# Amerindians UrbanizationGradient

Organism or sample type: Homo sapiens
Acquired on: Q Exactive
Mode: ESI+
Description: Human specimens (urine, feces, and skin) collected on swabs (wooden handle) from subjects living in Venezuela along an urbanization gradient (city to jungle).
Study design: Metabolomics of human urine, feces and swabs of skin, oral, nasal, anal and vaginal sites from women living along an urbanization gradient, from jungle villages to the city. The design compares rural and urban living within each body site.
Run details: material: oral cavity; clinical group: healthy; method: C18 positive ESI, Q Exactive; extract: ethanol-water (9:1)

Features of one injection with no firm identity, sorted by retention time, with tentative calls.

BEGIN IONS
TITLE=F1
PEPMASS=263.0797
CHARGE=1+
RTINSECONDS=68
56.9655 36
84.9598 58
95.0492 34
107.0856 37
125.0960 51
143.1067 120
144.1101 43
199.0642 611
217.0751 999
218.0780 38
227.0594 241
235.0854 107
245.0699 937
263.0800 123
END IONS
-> Tentative formulas, best first: C9H21KO4P+, score 0.66; C10H16ClN2O4+, score 0.19; C9H16N2O5P+, score 0.11. If right, neutral C9H21O4P, [M+K]+. Assuming C9H21KO4P+: fragments: 245.0699 C9H19KO3P+, 235.0854 C8H21KO3P+. Losses from the precursor: H2O to 245.0699, 2 H2O to 227.0594, CH2O2 to 217.0751, CH2O2 + H2O to 199.0642.

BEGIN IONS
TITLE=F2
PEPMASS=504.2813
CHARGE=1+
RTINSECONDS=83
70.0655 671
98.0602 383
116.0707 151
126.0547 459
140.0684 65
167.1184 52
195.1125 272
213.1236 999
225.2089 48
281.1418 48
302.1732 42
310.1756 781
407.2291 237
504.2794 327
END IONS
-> [M+H]+ of C25H37N5O6; a weak lead is O=C(O)C1CCCN1C(=O)C1CCCN1C(=O)C1CCCN1C(=O)C1CCCN1C(=O)C1CCCN1 or something close to it. Confidence 0.70.
Candidates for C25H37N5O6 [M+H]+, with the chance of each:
  O=C(O)C1CCCN1C(=O)C1CCCN1C(=O)C1CCCN1C(=O)C1CCCN1C(=O)C1CCCN1, p=0.70
  not listed, p=0.30
Fragment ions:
  70.0655 C4H8N+
  98.0602 C5H8NO+
  116.0707 C5H10NO2+
  126.0547 C6H8NO2+
  167.1184 C9H15N2O+
  195.1125 C10H15N2O2+
  213.1236 C10H17N2O3+
  310.1756 C15H24N3O4+
  407.2291 C20H31N4O5+ loss of C5H7NO
  504.2794 precursor

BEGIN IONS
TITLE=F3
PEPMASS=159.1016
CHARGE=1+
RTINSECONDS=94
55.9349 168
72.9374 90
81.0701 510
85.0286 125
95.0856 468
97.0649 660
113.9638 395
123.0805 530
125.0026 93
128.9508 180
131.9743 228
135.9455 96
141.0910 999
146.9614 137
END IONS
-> Likely formula C8H14O3 ([M+H]+, ion C8H15O3+). Confidence 0.90.
Fragment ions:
  81.0701 C6H9+ loss of C2H6O3
  85.0286 C4H5O2+ loss of C4H10O
  95.0856 C7H11+ loss of CH2O2 + H2O
  97.0649 C6H9O+ loss of C2H6O2
  141.0910 C8H13O2+ loss of H2O

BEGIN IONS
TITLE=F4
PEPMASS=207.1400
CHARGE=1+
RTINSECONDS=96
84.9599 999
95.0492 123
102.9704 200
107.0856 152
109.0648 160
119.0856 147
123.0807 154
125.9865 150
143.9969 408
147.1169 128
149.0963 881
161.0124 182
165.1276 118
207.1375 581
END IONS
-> Small ions: 147.1169 C11H15+, 119.0856 C9H11+, 107.0856 C8H11+.

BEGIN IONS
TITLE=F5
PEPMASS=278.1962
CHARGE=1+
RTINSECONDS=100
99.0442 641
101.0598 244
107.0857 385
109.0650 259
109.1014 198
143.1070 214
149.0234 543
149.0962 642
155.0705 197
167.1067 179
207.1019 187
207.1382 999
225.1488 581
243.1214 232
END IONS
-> Likely formula C13H24O5 ([M+NH4]+, ion C13H28NO5+). Confidence 0.80.
Fragment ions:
  99.0442 C5H7O2+
  101.0598 C5H9O2+
  107.0857 C8H11+
  109.0650 C7H9O+
  109.1014 C8H13+
  143.1070 C8H15O2+
  167.1067 C10H15O2+
  207.1382 C13H19O2+ loss of H9NO3
  225.1488 C13H21O3+ loss of 2 H2O + NH3

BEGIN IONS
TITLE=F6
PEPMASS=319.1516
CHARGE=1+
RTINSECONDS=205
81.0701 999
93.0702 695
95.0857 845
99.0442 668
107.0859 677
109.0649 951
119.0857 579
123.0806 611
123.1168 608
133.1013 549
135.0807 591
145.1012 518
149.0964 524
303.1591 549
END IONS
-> Best ion formula, uncertain: C16H24NaO5+. Confidence 0.59.
Fragment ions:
  81.0701 C6H9+
  93.0702 C7H9+
  95.0857 C7H11+
  99.0442 C5H7O2+
  107.0859 C8H11+
  109.0649 C7H9O+
  119.0857 C9H11+
  123.1168 C9H15+
  145.1012 C11H13+

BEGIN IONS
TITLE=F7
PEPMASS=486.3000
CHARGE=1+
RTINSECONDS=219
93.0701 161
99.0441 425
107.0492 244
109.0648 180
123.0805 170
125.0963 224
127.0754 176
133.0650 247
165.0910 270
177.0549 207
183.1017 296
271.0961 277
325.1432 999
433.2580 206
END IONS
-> Small ions: 93.0701 C7H9+.

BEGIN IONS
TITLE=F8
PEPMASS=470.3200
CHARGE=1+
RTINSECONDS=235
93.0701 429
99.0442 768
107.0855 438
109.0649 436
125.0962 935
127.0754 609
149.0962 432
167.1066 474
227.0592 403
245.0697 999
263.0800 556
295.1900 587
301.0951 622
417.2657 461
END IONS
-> Small ions: 107.0855 C8H11+, 93.0701 C7H9+.

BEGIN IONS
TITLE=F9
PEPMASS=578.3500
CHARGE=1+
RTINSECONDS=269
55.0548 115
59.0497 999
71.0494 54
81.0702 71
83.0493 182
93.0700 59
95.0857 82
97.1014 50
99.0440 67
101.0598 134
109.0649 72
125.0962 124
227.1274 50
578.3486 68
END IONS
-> Best ion formula, uncertain: C28H52NO11+. Confidence 0.51.
Fragment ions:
  55.0548 C4H7+
  59.0497 C3H7O+
  71.0494 C4H7O+
  81.0702 C6H9+
  83.0493 C5H7O+
  93.0700 C7H9+
  95.0857 C7H11+
  97.1014 C7H13+
  99.0440 C5H7O2+
  101.0598 C5H9O2+
  109.0649 C7H9O+
  227.1274 C12H19O4+
  578.3486 precursor

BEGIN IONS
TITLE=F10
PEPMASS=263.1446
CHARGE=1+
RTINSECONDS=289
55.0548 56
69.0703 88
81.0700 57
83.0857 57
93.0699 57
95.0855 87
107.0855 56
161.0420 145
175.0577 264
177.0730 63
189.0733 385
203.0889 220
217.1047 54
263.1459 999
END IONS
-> Likely formula C16H22OS ([M+H]+, ion C16H23OS+). Confidence 0.78.
Candidates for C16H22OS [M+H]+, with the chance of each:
  CC1(C)CCCC2(C)c3ccccc3S(=O)CC12 (in silico), p=0.11
  not listed, p=0.89
Fragment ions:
  55.0548 C4H7+
  69.0703 C5H9+
  81.0700 C6H9+
  83.0857 C6H11+
  93.0699 C7H9+
  95.0855 C7H11+
  107.0855 C8H11+
  161.0420 C10H9S+
  175.0577 C11H11S+ loss of C5H12O
  177.0730 C11H13S+ loss of C5H10O
  189.0733 C12H13S+ loss of C4H10O
  203.0889 C13H15S+ loss of C3H8O
  217.1047 C14H17S+ loss of C2H6O
  263.1459 precursor

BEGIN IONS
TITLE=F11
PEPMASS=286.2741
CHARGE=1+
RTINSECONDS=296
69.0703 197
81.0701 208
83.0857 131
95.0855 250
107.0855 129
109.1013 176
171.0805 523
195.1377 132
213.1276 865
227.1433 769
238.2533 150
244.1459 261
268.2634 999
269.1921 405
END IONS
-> Likely formula C17H35NO2 ([M+H]+, ion C17H36NO2+). Much of the strong signal is not assigned to this ion.

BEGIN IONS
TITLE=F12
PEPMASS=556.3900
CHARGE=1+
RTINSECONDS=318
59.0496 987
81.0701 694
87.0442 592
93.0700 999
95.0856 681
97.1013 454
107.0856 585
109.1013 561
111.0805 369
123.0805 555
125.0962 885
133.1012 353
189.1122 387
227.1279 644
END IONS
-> Small ions: 109.1013 C8H13+, 107.0856 C8H11+, 97.1013 C7H13+, 95.0856 C7H11+, 93.0700 C7H9+, 87.0442 C4H7O2+, 81.0701 C6H9+, 59.0496 C3H7O+.

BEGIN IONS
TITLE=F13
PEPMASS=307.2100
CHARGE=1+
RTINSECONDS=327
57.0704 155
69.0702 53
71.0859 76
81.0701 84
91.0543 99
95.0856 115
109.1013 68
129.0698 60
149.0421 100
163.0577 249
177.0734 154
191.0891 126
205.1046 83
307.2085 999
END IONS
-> Tentative formulas, best first: C19H31OS+, score 0.43. Small ions: 109.1013 C8H13+, 95.0856 C7H11+, 91.0543 C7H7+, 81.0701 C6H9+, 71.0859 C5H11+, 69.0702 C5H9+, 57.0704 C4H9+.

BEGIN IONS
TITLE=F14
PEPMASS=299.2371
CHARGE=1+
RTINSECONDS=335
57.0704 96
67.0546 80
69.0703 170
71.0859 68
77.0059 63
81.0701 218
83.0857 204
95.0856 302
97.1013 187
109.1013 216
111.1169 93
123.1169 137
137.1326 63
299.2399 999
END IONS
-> Tentative formulas, best first: C21H31O+, score 0.68. Assuming C21H31O+: assigned ions: 137.1326 C10H17+, 123.1169 C9H15+, 111.1169 C8H15+, 109.1013 C8H13+, 97.1013 C7H13+, 95.0856 C7H11+, 83.0857 C6H11+, 81.0701 C6H9+, 71.0859 C5H11+, 69.0703 C5H9+, 67.0546 C5H7+, 57.0704 C4H9+.

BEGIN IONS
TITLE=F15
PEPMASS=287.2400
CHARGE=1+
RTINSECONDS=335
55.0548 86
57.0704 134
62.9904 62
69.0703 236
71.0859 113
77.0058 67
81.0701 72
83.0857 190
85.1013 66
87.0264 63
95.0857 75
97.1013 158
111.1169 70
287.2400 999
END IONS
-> Tentative formulas, best first: C17H35OS+, score 0.49. Small ions: 111.1169 C8H15+, 97.1013 C7H13+, 85.1013 C6H13+, 83.0857 C6H11+, 81.0701 C6H9+, 71.0859 C5H11+, 69.0703 C5H9+, 57.0704 C4H9+, 55.0548 C4H7+.
